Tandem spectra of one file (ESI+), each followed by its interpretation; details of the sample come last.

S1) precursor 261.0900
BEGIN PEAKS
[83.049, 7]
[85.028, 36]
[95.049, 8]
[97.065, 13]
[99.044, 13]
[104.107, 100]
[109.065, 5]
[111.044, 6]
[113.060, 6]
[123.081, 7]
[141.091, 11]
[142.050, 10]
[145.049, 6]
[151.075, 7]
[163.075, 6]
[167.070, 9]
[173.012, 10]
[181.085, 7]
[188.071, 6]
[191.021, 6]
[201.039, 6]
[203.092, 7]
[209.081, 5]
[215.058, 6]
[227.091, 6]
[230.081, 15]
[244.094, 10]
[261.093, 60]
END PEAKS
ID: Low-mass fragments fit 142.050 C6H8NO3+, 104.107 C5H14NO+, 85.028 C4H5O2+. Commonly read as 104.107 (choline), though other structures fit. Ranked ion formulas (unconfirmed): C10H17N2O4S+ (74% of fragment height). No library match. RT = 0.5 min

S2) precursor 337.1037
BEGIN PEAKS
[69.034, 4] "C4H5O+"
[71.049, 4] "C4H7O+"
[81.034, 3] "C5H5O+"
[83.049, 3] "C5H7O+"
[85.028, 10] "C4H5O2+"
[87.044, 3] "C4H7O2+"
[95.049, 7] "C6H7O+"
[95.086, 4] "C7H11+"
[97.028, 11] "C5H5O2+"
[97.064, 8] "C6H9O+"
[99.044, 9] "C5H7O2+"
[109.065, 7] "C7H9O+"
[111.044, 3] "C6H7O2+"
[118.086, 7]
[123.044, 4] "C7H7O2+"
[123.080, 8]
[126.055, 4]
[127.039, 4] "C6H7O3+"
[137.060, 3] "C8H9O2+"
[139.076, 3] "C8H11O2+"
[157.049, 4] "C7H9O4+"
[161.019, 17]
[161.060, 3] "C10H9O2+"
[164.070, 3]
[167.071, 4] "C9H11O3+"
[241.071, 3]
[265.106, 3]
[337.104, 100] "precursor"
END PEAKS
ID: Best ion formula, uncertain: C18H18NaO5+. A better scan would help confirm this. (p = 0.72). RT = 0.5 min

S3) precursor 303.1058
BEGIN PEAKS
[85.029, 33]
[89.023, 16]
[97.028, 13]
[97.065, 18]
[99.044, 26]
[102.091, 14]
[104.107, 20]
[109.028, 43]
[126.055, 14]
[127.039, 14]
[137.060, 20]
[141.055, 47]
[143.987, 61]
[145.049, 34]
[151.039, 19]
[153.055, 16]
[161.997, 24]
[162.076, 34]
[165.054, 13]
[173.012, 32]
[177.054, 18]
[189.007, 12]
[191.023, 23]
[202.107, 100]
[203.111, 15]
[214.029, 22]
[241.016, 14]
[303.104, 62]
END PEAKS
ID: Best ion formula, uncertain: C13H19O8+. This spectrum alone may not be enough to confirm it. RT = 0.5 min

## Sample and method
Sample origin: Homo sapiens
Acquired on: Q Exactive
Time: day 6
Extract: ethanol-water (9:1)
Method: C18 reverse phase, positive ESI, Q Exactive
Material: oral cavity swab
MassIVE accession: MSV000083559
